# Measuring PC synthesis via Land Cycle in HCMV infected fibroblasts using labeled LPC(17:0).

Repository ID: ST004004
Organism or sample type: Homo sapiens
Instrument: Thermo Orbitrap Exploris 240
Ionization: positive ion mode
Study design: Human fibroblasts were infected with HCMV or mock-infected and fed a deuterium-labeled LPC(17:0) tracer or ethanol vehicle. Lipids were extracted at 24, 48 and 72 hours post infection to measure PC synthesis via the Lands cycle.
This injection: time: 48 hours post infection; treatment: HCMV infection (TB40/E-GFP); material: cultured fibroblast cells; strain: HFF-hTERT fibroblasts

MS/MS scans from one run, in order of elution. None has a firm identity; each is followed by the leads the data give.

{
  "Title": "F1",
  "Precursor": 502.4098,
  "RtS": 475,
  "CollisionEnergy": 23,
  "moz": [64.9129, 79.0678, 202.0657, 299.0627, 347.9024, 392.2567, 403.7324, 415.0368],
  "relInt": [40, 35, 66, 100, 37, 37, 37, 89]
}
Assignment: Likely siloxane background ion. This scan alone may not settle the call. (p = 0.93) The spectrum may be mixed.

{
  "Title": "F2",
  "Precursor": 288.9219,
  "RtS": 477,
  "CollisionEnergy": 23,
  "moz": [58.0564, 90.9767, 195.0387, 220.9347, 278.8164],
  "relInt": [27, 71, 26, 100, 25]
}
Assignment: Likely inorganic or metal-containing ion. (p = 0.65)

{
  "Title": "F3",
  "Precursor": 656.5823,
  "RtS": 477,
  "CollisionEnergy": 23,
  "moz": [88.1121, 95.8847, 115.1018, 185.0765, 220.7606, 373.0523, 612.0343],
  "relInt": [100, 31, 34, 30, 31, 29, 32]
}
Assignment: Best ion formula, uncertain: C39H78NO6+. This scan alone may not settle the call. Much of the strong signal is not assigned to this ion.

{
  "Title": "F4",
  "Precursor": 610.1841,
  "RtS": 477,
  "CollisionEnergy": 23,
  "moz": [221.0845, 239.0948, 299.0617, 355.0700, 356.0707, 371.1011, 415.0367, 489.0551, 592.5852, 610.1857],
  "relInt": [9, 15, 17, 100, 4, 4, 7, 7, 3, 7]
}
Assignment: Likely siloxane background ion. (p = 0.95)

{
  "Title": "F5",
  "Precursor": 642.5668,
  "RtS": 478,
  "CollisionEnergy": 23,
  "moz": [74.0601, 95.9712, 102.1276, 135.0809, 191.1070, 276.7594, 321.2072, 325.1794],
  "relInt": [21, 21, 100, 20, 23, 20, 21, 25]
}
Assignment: Best ion formula, uncertain: C38H76NO6+. This scan alone may not settle the call. (p = 0.83).
Assigned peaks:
135.0809 = C9H11O+
191.1070 = C12H15O2+

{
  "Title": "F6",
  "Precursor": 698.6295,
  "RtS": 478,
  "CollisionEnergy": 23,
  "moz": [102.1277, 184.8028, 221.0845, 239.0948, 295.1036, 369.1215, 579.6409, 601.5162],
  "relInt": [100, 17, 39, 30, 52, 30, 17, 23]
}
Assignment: Best ion formula, uncertain: C42H84NO6+. This scan alone may not settle the call.

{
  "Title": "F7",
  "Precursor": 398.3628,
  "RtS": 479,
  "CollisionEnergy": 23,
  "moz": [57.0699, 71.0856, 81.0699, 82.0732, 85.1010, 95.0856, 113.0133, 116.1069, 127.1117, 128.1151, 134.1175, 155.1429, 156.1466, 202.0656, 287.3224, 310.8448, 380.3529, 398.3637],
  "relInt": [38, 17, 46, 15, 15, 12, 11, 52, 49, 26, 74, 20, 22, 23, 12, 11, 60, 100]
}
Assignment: Precursor loses H2O to 380.3529. Tentative formulas, best first: C24H48NO3+ (score 0.95, explains 65%). Top candidate: [M+H]+ of C24H47NO3. Assuming C24H48NO3+: main product ions: 380.3529 C24H46NO2+, 155.1429 C10H19O+, 134.1175 C6H16NO2+, 127.1117 C8H15O+, 116.1069 C6H14NO+, 95.0856 C7H11+, 85.1010 C6H13+, 81.0699 C6H9+, 71.0856 C5H11+, 57.0699 C4H9+. The spectrum may be mixed.

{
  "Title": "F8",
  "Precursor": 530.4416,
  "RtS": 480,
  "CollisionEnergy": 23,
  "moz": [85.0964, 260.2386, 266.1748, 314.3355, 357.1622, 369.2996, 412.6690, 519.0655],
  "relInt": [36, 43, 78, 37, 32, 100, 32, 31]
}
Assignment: Best ion formula, uncertain: C30H60NO6+.

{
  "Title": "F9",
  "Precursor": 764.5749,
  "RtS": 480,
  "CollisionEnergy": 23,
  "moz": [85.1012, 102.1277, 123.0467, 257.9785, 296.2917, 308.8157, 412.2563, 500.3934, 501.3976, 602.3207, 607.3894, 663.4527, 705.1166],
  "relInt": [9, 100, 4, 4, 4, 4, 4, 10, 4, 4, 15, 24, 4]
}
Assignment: No confident match or formula. The spectrum may be mixed.

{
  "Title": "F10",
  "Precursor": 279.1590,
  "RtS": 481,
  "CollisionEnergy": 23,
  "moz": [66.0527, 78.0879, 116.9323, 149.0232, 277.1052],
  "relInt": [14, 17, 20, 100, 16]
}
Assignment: Best ion formula, uncertain: C16H23O4+. Class: Benzene and substituted derivatives. (p = 0.89).
Ranked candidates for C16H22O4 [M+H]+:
Diisobutyl phthalate, CC(C)COC(=O)c1ccccc1C(=O)OCC(C)C: 0.15
Dibutyl phthalate, CCCCOC(=O)c1ccccc1C(=O)OCCCC: 0.04
Octyl hydrogen phthalate, CCCCCCCCOC(=O)c1ccccc1C(=O)O: 0.04
other: 0.77
Assigned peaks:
149.0232 = C8H5O3+

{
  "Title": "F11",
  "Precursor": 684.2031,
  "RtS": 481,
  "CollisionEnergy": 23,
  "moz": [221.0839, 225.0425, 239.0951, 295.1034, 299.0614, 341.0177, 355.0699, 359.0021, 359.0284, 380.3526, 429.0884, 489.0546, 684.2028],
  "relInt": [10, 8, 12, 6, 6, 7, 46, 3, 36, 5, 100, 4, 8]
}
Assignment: Likely siloxane background ion. (p = 0.95)

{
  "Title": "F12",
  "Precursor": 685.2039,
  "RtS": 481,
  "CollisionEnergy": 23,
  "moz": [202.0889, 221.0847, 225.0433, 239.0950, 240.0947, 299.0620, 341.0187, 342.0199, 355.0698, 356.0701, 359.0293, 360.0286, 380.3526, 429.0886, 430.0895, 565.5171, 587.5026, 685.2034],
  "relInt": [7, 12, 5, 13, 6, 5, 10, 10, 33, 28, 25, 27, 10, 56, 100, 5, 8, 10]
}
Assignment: Likely siloxane background ion. (p = 0.95)

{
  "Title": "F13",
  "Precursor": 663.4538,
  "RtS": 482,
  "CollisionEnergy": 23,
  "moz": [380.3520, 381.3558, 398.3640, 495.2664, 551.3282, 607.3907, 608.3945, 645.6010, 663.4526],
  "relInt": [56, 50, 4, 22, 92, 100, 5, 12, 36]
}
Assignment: Likely Tris(2,4-di-tert-butylphenyl)phosphate, CC(C)(C)c1ccc(OP(=O)(Oc2ccc(C(C)(C)C)cc2C(C)(C)C)Oc2ccc(C(C)(C)C)cc2C(C)(C)C)c(C(C)(C)C)c1 (C42H63O4P, [M+H]+). Class: Organic phosphoric acids and derivatives. (p = 0.77).
Ranked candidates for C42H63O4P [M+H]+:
Tris(2,4-di-tert-butylphenyl)phosphate, CC(C)(C)c1ccc(OP(=O)(Oc2ccc(C(C)(C)C)cc2C(C)(C)C)Oc2ccc(C(C)(C)C)cc2C(C)(C)C)c(C(C)(C)C)c1: 0.77
other: 0.23
Assigned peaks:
495.2664 = C30H40O4P+
551.3282 = C34H48O4P+
607.3907 = C38H56O4P+
663.4526 = C42H64O4P+ (precursor)

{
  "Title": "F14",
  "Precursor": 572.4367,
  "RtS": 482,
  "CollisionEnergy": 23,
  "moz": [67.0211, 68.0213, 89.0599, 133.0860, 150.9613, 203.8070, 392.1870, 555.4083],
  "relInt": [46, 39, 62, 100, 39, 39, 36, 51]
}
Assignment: Best ion formula, uncertain: C28H62NO10+.

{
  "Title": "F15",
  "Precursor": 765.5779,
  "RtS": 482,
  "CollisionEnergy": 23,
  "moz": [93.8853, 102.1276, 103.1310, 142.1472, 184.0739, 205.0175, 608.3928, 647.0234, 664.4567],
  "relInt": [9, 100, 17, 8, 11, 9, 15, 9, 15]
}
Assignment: Ion formula C43H83NaO7P+; adduct and structure open. Another ion of the same compound would help confirm this.

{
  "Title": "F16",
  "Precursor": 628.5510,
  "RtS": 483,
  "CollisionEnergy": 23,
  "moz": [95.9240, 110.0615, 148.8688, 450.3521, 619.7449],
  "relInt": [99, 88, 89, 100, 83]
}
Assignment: Ion formula C37H74NO6+; adduct and structure open. This scan alone may not settle the call. Much of the strong signal is not assigned to this ion.

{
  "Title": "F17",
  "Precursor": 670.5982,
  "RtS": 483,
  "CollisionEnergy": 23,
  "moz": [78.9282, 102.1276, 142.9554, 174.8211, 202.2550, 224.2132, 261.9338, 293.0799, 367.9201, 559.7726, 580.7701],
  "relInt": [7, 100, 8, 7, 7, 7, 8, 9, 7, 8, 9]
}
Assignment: Ion formula C40H80NO6+; adduct and structure open. This scan alone may not settle the call. (p = 0.97)

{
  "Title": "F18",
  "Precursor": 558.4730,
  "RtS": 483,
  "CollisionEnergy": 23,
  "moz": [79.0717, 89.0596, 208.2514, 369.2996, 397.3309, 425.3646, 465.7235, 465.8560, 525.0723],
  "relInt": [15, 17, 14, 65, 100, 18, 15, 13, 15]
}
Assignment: Ion C32H64NO6+, likely [M+NH4]+ of C32H60O6; structure open. Class: Glycerolipids. (p = 0.96).
Assigned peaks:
369.2996 = C22H41O4+
397.3309 = C24H45O4+
425.3646 = C29H47NO+•

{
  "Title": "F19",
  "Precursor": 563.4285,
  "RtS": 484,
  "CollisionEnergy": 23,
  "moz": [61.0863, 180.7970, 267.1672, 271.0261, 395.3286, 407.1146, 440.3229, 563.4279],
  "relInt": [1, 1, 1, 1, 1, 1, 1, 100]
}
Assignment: Ion formula C32H60NaO6+; adduct and structure open. Another ion of the same compound would help confirm this.

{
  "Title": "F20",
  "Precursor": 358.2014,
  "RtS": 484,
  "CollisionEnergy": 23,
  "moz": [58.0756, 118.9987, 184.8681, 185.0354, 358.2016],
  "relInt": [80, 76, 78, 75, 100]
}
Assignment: Best ion formula, uncertain: C21H28NO4+. This scan alone may not settle the call.

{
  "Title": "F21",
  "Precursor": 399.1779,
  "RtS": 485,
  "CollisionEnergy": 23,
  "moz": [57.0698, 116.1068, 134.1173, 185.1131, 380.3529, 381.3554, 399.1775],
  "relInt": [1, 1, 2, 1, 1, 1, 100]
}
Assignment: Best ion formula, uncertain: C21H28NaO6+. Another ion of the same compound would help confirm this.

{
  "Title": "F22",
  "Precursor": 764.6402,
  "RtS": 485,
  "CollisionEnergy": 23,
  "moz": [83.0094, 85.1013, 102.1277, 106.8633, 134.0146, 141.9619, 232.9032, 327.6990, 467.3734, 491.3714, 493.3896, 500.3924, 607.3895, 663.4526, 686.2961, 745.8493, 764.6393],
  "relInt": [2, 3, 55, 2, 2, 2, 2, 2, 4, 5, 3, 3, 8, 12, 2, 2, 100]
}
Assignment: No annotation. The spectrum may be mixed.

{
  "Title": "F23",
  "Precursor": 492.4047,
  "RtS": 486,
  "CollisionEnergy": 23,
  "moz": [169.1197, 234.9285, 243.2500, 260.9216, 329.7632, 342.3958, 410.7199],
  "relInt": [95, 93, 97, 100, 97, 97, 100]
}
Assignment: Best ion formula, uncertain: C30H54NO4+. This scan alone may not settle the call. Much of the strong signal is not assigned to this ion.

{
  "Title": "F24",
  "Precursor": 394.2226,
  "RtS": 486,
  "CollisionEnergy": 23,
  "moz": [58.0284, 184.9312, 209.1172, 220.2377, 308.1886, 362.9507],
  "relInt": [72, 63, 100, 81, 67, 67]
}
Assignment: Best ion formula, uncertain: C21H32NO6+. This scan alone may not settle the call.

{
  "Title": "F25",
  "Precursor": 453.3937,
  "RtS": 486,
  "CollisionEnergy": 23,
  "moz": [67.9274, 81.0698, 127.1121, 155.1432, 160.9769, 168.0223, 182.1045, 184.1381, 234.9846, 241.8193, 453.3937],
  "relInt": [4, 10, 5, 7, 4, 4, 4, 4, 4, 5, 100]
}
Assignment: Best ion formula, uncertain: C28H53O4+. May be an in-source fragment.
